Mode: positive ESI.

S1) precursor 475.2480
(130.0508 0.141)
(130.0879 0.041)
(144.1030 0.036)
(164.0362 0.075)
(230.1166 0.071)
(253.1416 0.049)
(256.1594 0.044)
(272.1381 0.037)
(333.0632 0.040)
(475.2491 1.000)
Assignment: Fragments with one fitting formula: 144.1030 C7H14NO2+. No confident formula. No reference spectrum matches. Retention 4.8 min.

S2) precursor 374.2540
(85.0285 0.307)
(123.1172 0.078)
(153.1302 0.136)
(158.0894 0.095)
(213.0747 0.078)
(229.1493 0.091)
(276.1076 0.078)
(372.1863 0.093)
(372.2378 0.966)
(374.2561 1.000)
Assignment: Ion formula probably C19H36NO6+. A better scan would help confirm this. Retention 4.8 min.

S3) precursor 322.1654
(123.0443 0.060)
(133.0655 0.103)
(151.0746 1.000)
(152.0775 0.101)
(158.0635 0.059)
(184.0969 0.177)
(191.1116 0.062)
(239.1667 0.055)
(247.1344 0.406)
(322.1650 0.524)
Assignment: Likely formula C17H23NO5 ([M+H]+, ion C17H24NO5+). Retention 4.9 min.
Fragment ions: 123.0443 = C7H7O2+; 133.0655 = C9H9O+; 151.0746 = C9H11O2+; 184.0969 = C9H14NO3+; 247.1344 = C15H19O3+ (C2H5NO2 lost); 322.1650 = C17H24NO5+ precursor

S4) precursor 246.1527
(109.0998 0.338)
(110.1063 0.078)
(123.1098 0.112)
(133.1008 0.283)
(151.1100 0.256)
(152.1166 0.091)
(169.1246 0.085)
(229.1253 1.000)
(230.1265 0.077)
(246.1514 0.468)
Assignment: Ion formula probably C12H24NO2S+. Retention 4.9 min.
Fragment ions: 109.0998 = C8H13+; 133.1008 = C10H13+; 229.1253 = C12H21O2S+ (NH3 lost); 246.1514 = C12H24NO2S+ precursor

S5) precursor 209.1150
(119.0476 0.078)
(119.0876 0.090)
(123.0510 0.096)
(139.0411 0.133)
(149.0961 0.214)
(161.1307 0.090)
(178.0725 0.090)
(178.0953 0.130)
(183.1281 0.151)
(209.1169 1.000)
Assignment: Neutral losses: CH5N to 178.0725. No confident formula. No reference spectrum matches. Retention 4.9 min.

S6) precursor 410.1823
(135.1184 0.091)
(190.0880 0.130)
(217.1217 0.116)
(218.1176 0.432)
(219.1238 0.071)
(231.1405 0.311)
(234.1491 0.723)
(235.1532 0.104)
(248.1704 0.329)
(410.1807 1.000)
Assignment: Ion formula probably C20H28NO8+. A better scan would help confirm this. Retention 5.0 min.
Fragment ions: 217.1217 = C14H17O2+; 218.1176 = C13H16NO2+; 234.1491 = C14H20NO2+; 410.1807 = C20H28NO8+ precursor

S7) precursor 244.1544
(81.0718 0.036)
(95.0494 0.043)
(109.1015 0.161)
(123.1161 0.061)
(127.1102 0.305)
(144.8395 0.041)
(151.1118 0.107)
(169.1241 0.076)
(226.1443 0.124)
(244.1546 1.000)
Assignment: The ion is C12H22NO4+. Retention 5.0 min.
Fragment ions: 95.0494 = C6H7O+; 109.1015 = C8H13+; 123.1161 = C9H15+; 151.1118 = C10H15O+ (C2H7NO3 lost); 226.1443 = C12H20NO3+ (H2O lost); 244.1546 = C12H22NO4+ precursor

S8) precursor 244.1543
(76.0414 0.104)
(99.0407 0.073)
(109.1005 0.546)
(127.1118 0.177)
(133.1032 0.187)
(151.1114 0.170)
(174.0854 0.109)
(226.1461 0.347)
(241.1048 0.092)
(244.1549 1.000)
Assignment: The ion is C12H22NO4+. Retention 5.0 min.

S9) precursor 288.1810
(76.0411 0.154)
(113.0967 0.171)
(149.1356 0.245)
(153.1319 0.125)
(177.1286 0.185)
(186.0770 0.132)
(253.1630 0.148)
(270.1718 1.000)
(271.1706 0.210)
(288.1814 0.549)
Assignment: Likely formula C14H25NO5 ([M+H]+, ion C14H26NO5+). Class: Carboxylic acids and derivatives. A better scan would help confirm this. Retention 5.0 min.
Fragment ions: 113.0967 = C7H13O+; 177.1286 = C12H17O+; 186.0770 = C8H12NO4+; 270.1718 = C14H24NO4+ (H2O lost); 288.1814 = C14H26NO5+ precursor

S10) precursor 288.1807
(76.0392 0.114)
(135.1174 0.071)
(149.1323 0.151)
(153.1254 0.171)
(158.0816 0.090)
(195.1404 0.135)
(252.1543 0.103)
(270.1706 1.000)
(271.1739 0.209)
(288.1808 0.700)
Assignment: Likely formula C14H25NO5 ([M+H]+, ion C14H26NO5+). Class: Carboxylic acids and derivatives. Retention 5.0 min.
Fragment ions: 76.0392 = C2H6NO2+; 135.1174 = C10H15+; 149.1323 = C11H17+; 158.0816 = C7H12NO3+; 270.1706 = C14H24NO4+ (H2O lost); 288.1808 = C14H26NO5+ precursor

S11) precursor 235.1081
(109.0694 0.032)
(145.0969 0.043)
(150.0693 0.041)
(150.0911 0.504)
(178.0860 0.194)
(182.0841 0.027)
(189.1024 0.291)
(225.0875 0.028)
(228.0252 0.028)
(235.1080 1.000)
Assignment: Neutral losses: CH2O2 to 189.1024. Formula candidates: C12H15N2O3+ (46% of fragment height). If right, neutral C12H14N2O3, [M+H]+. Under C12H15N2O3+: assigned ions: 189.1024 C11H13N2O+, 178.0860 C10H12NO2+, 150.0911 C9H12NO+. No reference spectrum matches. Retention 5.0 min.

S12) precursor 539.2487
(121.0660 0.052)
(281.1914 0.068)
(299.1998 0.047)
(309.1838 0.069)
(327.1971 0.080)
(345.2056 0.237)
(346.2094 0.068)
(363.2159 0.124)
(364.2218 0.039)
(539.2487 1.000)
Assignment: Ion formula probably C27H39O11+. Retention 5.1 min.
Chance of each structure for C27H38O11 [M+H]+: cortisol 21-glucuronide, CC12CCC(=O)C=C1CCC1C2C(O)CC2(C)C1CCC2(O)C(=O)COC1OC(C(=O)O)C(O)C(O)C1O, p=30%; CC12CCC(=O)C=C1CCC1C2C(O)CC2(C)C1CCC2(O)C(=O)COC(=O)C1OC(O)C(O)C(O)C1O, p=10%; not listed, p=60%
Fragment ions: 121.0660 = C8H9O+; 281.1914 = C20H25O+; 299.1998 = C20H27O2+; 309.1838 = C21H25O2+; 327.1971 = C21H27O3+; 345.2056 = C21H29O4+; 363.2159 = C21H31O5+; 539.2487 = C27H39O11+ precursor

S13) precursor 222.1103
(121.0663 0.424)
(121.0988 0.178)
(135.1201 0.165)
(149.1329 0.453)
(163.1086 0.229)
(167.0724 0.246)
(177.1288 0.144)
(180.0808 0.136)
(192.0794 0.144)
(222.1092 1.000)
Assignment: The ion is C10H17NNaO3+. This ion alone may not settle the call. Retention 5.1 min.

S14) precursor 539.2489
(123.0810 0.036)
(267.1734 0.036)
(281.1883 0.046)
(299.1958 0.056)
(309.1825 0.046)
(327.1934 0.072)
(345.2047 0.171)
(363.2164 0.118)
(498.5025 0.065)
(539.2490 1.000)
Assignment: Ion formula probably C27H39O11+. Retention 5.1 min.
Chance of each structure for C27H38O11 [M+H]+: cortisol 21-glucuronide, CC12CCC(=O)C=C1CCC1C2C(O)CC2(C)C1CCC2(O)C(=O)COC1OC(C(=O)O)C(O)C(O)C1O, p=19%; CC12CCC(=O)C=C1CCC1C2C(O)CC2(C)C1CCC2(O)C(=O)COC(=O)C1OC(O)C(O)C(O)C1O, p=5%; not listed, p=76%
Fragment ions: 123.0810 = C8H11O+; 267.1734 = C19H23O+; 281.1883 = C20H25O+; 309.1825 = C21H25O2+; 327.1934 = C21H27O3+; 345.2047 = C21H29O4+; 363.2164 = C21H31O5+; 539.2490 = C27H39O11+ precursor

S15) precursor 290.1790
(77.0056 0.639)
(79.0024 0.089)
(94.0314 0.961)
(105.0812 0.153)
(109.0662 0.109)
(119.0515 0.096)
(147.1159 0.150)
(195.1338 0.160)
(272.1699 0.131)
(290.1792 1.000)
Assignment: Neutral losses: H2O to 272.1699. Formula candidates: C14H28NO3S+ (42% of fragment height). If right, neutral C14H27NO3S, [M+H]+. Under C14H28NO3S+: main product ions: 272.1699 C14H26NO2S+, 147.1159 C11H15+, 119.0515 C5H11OS+, 94.0314 C2H8NOS+, 77.0056 C2H5OS+. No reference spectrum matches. Retention 5.1 min.

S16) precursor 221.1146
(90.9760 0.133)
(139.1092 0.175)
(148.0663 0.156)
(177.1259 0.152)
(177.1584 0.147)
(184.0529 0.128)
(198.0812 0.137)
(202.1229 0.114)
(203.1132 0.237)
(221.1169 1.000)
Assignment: Neutral losses: CO2 to 177.1259. No confident formula. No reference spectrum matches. Retention 5.1 min.

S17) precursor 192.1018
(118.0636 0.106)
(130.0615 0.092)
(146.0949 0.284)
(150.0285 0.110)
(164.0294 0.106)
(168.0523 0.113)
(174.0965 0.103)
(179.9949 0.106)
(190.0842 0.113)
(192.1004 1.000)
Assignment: Ion formula probably C11H14NO2+. Retention 5.1 min.

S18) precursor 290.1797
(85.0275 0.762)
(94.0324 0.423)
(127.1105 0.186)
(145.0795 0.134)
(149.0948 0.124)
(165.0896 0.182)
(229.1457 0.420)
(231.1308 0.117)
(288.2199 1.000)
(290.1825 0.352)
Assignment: No confident formula. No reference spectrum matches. Retention 5.1 min.

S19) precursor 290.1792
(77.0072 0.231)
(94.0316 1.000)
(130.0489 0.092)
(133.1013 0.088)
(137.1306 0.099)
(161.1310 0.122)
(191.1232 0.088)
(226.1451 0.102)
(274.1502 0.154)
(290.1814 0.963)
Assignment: Formula candidates: C14H28NO3S+ (53% of fragment height). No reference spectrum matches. Retention 5.2 min.

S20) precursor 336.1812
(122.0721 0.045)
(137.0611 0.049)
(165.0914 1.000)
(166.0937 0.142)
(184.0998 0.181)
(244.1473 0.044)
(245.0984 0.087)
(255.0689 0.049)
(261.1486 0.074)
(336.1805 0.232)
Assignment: Ion formula probably C18H26NO5+. Retention 5.2 min.
Fragment ions: 137.0611 = C8H9O2+; 165.0914 = C10H13O2+; 261.1486 = C16H21O3+ (C2H5NO2 lost); 336.1805 = C18H26NO5+ precursor

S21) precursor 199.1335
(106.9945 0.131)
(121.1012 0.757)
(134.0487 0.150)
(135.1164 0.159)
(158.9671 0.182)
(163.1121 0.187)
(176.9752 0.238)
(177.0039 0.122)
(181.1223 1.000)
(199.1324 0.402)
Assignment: Ion formula probably C11H19O3+. Retention 5.2 min.
Fragment ions: 121.1012 = C9H13+ (C2H6O3 lost); 135.1164 = C10H15+ (CH2O2 + H2O lost); 163.1121 = C11H15O+ (2 H2O lost); 181.1223 = C11H17O2+ (H2O lost); 199.1324 = C11H19O3+ precursor

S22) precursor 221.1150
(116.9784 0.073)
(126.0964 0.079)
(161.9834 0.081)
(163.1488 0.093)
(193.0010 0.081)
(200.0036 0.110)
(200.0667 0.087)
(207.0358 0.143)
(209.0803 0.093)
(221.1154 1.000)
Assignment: The ion is C11H18NaO3+. This ion alone may not settle the call. Retention 5.2 min.

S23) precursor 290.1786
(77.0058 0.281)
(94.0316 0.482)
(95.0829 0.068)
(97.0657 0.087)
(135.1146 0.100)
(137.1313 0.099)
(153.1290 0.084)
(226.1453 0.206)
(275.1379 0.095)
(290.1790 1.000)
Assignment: Formula candidates: C14H28NO3S+ (58% of fragment height). If right, neutral C14H27NO3S, [M+H]+. Under C14H28NO3S+: main product ions: 226.1453 C12H20NO3+, 137.1313 C10H17+, 97.0657 C6H9O+, 94.0316 C2H8NOS+, 77.0058 C2H5OS+. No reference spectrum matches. Retention 5.2 min.

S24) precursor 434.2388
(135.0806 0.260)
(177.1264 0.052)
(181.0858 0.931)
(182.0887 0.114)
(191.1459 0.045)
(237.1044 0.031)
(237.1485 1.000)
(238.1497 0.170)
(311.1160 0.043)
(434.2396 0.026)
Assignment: Likely formula C20H32O9 ([M+NH4]+, ion C20H36NO9+). Retention 5.3 min.
Fragment ions: 135.0806 = C9H11O+; 177.1264 = C12H17O+; 181.0858 = C10H13O3+; 237.1485 = C14H21O3+; 434.2396 = C20H36NO9+ precursor

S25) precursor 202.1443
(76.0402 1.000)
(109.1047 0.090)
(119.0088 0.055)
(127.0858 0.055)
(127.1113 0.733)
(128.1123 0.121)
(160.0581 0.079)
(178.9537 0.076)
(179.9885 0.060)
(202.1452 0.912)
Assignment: Likely formula C10H19NO3 ([M+H]+, ion C10H20NO3+). Class: Carboxylic acids and derivatives. A better scan would help confirm this. Retention 5.3 min.
Chance of each structure for C10H19NO3 [M+H]+: Capryloylglycine, CCCCCCCC(=O)NCC(=O)O, p=39%; not listed, p=61%
Fragment ions: 76.0402 = C2H6NO2+; 127.1113 = C8H15O+ (C2H5NO2 lost); 202.1452 = C10H20NO3+ precursor

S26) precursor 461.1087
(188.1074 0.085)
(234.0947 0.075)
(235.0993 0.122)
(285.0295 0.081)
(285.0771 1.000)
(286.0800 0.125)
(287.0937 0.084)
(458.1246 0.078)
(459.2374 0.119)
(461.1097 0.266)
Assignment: Likely formula C22H20O11 ([M+H]+, ion C22H21O11+). Retention 5.3 min.
Fragment ions: 285.0771 = C16H13O5+; 287.0937 = C16H15O5+; 461.1097 = C22H21O11+ precursor

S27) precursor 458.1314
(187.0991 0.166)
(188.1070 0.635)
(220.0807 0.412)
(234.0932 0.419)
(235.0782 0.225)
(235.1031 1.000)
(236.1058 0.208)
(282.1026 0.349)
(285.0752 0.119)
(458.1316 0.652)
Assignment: No confident formula. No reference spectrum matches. Retention 5.4 min.

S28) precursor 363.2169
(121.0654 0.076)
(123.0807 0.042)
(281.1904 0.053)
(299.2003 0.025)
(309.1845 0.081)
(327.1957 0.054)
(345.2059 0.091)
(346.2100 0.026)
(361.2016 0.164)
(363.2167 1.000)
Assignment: The ion is C21H31O5+. Retention 5.4 min.
Fragment ions: 121.0654 = C8H9O+; 123.0807 = C8H11O+; 281.1904 = C20H25O+ (CH6O4 lost); 299.2003 = C20H27O2+ (CH2O2 + H2O lost); 309.1845 = C21H25O2+ (3 H2O lost); 327.1957 = C21H27O3+ (2 H2O lost); 345.2059 = C21H29O4+ (H2O lost); 363.2167 = C21H31O5+ precursor

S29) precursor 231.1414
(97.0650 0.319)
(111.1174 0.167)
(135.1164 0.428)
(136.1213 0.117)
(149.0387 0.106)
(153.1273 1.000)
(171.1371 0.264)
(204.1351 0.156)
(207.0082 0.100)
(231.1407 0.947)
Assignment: Likely formula C12H22O2S ([M+H]+, ion C12H23O2S+). Retention 5.4 min.
Fragment ions: 97.0650 = C6H9O+; 111.1174 = C8H15+; 135.1164 = C10H15+ (C2H8O2S lost); 153.1273 = C10H17O+ (C2H6OS lost); 171.1371 = C10H19O2+ (C2H4S lost); 231.1407 = C12H23O2S+ precursor

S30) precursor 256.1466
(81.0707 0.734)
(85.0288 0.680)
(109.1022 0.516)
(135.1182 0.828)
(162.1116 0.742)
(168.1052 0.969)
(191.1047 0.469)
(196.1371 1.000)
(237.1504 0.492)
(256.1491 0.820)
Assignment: Fragments with one fitting formula: 109.1022 C8H13+, 81.0707 C6H9+. No confident formula. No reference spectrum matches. Retention 5.4 min.

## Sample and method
Sample origin: Mus musculus
Mass spectrometer: Bruker impact HD (Q-TOF)
Preparation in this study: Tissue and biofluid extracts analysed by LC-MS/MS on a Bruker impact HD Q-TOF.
Treatment: poly(I:C) (maternal immune stimulation)
Time: embryonic day 17.5
Material: urine
Project: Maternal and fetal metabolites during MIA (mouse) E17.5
Tags: Microbiome, pregnancy, fetomaternal
Accession: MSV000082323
